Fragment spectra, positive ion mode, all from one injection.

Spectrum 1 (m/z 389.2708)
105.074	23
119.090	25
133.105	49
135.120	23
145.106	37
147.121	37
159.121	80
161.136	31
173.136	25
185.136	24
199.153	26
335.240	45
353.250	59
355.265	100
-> Main product ions: 353.250 C24H33O2+, 335.240 C24H31O+. Composition C24H37O4+; not identified further. Much of the strong signal is not assigned to this ion. It comes off at 5.1 min.

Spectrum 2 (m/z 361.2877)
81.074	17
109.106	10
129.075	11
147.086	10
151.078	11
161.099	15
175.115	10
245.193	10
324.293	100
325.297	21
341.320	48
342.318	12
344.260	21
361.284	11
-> Composition C22H37N2O2+; not identified further. A better scan would help confirm this. Much of the strong signal is not assigned to this ion. It comes off at 5.1 min.

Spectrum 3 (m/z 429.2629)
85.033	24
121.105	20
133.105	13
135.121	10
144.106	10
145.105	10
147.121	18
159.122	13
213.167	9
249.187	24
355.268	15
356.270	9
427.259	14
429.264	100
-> Fragments: 355.268 C24H35O2+, 249.187 C16H25O2+, 213.167 C16H21+. Best ion formula, uncertain: C24H38NaO5+. It comes off at 5.1 min.

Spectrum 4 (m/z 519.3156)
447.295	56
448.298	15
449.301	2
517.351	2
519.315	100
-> Likely formula C24H48O10 ([M+Na]+, ion C24H48NaO10+). Confidence 0.85. It comes off at 5.2 min.
Candidates for C24H48O10 [M+Na]+, with the chance of each: CC(O)COC(C)COC(C)COC(C)COC(C)COC(C)COC(C)COCCC(=O)O (22%); CC(O)COC(C)COC(C)COC(C)COC(C)COC(C)COC(C)COC(C)C(=O)O (in silico) (4%); CCCCCCCOCCOCCOCCOCCOCCOCCOCCOCCC(=O)O (3%); CC(CO)OCC(C)OCC(C)OCC(C)OCC(C)OCC(C)OCC(C)OCCC(=O)O (in silico) (3%); other (68%)

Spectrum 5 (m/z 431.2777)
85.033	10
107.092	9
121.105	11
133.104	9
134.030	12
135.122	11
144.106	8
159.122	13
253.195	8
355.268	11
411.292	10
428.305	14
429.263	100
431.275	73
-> Best ion formula, uncertain: C24H40NaO5+. It comes off at 5.2 min.

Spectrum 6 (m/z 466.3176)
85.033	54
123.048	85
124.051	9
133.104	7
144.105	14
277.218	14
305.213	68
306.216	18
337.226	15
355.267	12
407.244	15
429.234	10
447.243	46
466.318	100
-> Main product ions: 407.244 C23H35O6+, 305.213 C19H29O3+. Likely formula C26H43NO6 ([M+H]+, ion C26H44NO6+). It comes off at 5.3 min.

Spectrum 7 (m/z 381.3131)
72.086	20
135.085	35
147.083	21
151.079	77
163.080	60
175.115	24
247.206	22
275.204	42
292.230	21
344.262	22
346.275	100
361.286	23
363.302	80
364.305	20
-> Best ion formula, uncertain: C22H41N2O3+. A better scan would help confirm this. Much of the strong signal is not assigned to this ion. It comes off at 5.3 min.

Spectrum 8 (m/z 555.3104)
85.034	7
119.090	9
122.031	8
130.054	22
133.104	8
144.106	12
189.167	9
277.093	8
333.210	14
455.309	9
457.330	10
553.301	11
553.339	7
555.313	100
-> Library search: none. No formula scored well. Neutral losses: H3PO4 to 457.330. It comes off at 5.3 min.

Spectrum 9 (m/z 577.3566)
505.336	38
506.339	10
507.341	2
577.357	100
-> Likely formula C27H54O11 ([M+Na]+, ion C27H54NaO11+). Another ion of the same compound would help confirm this. Confidence 0.86. It comes off at 5.5 min.

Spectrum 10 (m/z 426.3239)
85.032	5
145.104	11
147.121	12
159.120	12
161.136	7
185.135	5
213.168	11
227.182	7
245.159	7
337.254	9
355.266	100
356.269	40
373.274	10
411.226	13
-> [M+NH4]+ of C24H40O5; probably cholic acid, CC(CCC(=O)O)C1CCC2C3C(O)CC4CC(O)CCC4(C)C3CC(O)C12C or a near isomer. A better scan would help confirm this. Confidence 0.72. It comes off at 5.5 min.
Candidates for C24H40O5 [M+NH4]+, with the chance of each: cholic acid, CC(CCC(=O)O)C1CCC2C3C(O)CC4CC(O)CCC4(C)C3CC(O)C12C (10%); 1,3,12-Trihydroxycholan-24-oic acid, CC(CCC(=O)O)C1CCC2C3CCC4CC(O)CC(O)C4(C)C3CC(O)C12C (5%); CC(CCC(=O)O)C1CC(O)C2C3CCC4CC(O)CCC4(C)C3C(O)CC12C (3%); other (82%)

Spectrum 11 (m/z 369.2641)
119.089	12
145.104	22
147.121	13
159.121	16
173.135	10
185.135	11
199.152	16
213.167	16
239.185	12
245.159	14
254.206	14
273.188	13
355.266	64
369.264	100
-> Best ion formula, uncertain: C21H37O5+. Another ion of the same compound would help confirm this. Much of the strong signal is not assigned to this ion. It comes off at 5.5 min.

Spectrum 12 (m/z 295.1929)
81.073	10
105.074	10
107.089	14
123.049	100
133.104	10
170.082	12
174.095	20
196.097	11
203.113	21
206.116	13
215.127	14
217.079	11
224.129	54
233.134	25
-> Best ion formula, uncertain: C17H27O4+. The call may need more than this one scan. Much of the strong signal is not assigned to this ion. It comes off at 5.5 min.

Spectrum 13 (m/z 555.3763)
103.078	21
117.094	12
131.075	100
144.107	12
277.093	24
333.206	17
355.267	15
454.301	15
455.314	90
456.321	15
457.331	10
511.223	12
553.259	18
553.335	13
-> Best ion formula, uncertain: C27H55O11+. Another ion of the same compound would help confirm this. Much of the strong signal is not assigned to this ion. It comes off at 5.5 min.

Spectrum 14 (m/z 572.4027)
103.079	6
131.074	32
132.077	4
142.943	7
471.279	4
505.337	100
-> Composition C27H58NO11+; not identified further. A better scan would help confirm this. Confidence 0.96. It comes off at 5.5 min.

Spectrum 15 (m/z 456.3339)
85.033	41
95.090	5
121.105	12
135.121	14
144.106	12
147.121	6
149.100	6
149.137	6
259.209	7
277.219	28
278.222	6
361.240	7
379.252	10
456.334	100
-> Best ion formula, uncertain: C25H46NO6+. A better scan would help confirm this. It comes off at 5.6 min.

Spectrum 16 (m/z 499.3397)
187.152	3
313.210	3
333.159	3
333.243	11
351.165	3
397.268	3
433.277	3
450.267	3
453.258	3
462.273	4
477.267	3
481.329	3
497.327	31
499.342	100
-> Best ion formula, uncertain: C29H48NaO5+. A better scan would help confirm this. It comes off at 5.6 min.

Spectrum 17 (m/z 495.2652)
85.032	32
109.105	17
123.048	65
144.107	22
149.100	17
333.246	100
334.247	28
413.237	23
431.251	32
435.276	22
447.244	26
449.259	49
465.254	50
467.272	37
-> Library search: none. No formula scored well. Neutral losses: CO to 467.272, CH2O to 465.254, CH2O2 to 449.259, CH2O2 + H2O to 431.251. It comes off at 5.7 min.

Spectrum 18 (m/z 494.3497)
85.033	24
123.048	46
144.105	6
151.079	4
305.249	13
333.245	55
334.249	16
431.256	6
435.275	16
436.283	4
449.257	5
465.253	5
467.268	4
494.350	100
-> Best ion formula, uncertain: C28H48NO6+. A better scan would help confirm this. It comes off at 5.7 min.

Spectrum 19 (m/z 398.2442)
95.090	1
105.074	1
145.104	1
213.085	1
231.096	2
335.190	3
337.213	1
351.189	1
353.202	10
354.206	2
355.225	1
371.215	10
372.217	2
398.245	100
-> Best ion formula, uncertain: C21H33N3NaO3+. Another ion of the same compound would help confirm this. It comes off at 5.7 min.

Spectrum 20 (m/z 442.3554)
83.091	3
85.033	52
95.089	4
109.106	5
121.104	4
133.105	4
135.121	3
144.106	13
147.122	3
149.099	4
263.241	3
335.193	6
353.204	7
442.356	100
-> Best ion formula, uncertain: C25H48NO5+. It comes off at 5.8 min.

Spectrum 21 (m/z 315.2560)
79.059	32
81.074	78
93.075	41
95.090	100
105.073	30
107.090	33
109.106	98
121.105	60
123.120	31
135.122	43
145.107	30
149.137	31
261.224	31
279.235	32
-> Peaks explained: 279.235 C18H31O2+, 261.224 C18H29O+. Likely formula C18H34O4 ([M+H]+, ion C18H35O4+). Much of the strong signal is not assigned to this ion. It comes off at 5.8 min.

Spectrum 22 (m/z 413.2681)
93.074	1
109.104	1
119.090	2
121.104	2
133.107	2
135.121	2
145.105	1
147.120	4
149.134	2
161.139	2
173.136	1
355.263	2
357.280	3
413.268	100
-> Composition C24H38NaO4+; not identified further. A better scan would help confirm this. It comes off at 5.8 min.

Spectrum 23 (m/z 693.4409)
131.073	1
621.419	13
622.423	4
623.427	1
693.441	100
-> Likely formula C33H66O13 ([M+Na]+, ion C33H66NaO13+). Another ion of the same compound would help confirm this. Confidence 0.85. It comes off at 6.0 min.

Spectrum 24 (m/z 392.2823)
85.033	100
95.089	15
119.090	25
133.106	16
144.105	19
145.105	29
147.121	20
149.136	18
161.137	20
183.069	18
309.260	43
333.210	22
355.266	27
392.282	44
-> Best ion formula, uncertain: C23H38NO4+. A better scan would help confirm this. Much of the strong signal is not assigned to this ion. It comes off at 6.1 min.

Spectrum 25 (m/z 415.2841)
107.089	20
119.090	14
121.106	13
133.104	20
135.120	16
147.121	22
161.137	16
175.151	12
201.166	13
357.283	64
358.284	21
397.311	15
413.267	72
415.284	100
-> Composition C24H40NaO4+; not identified further. A better scan would help confirm this. It comes off at 6.2 min.

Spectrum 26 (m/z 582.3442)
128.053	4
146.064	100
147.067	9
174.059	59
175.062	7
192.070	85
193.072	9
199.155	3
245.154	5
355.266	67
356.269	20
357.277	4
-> Composition C34H48NO7+; not identified further. A better scan would help confirm this. Much of the strong signal is not assigned to this ion. It comes off at 6.3 min.

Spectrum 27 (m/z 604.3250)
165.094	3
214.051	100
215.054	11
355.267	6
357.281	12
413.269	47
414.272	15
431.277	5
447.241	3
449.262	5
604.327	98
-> Peaks explained: 355.267 C24H35O2+, 214.051 C12H8NO3+. Best ion formula, uncertain: C34H47NNaO7+. Confidence 0.64. It comes off at 6.3 min.
Candidates for C34H47NO7 [M+Na]+, with the chance of each: CC(CCC(=O)O)C1CCC2C3C(O)CC4CC(OC(=O)CC5C(=O)Nc6ccccc65)CCC4(C)C3CC(O)C12C (in silico) (23%); other (77%)

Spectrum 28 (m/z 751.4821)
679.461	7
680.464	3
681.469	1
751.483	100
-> Best ion formula, uncertain: C36H72NaO14+. Another ion of the same compound would help confirm this. Confidence 0.76. It comes off at 6.3 min.

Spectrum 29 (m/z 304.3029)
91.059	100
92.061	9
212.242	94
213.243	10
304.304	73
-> Best ion formula, uncertain: C21H38N+. A better scan would help confirm this. Much of the strong signal is not assigned to this ion. It comes off at 6.4 min.

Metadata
Mass spectrometer: impact
Run details: run type: pooled QC; method: LC-MS C18 positive ESI, maXis Impact
Keywords: Chagas, fecal, Trypanosoma cruzi
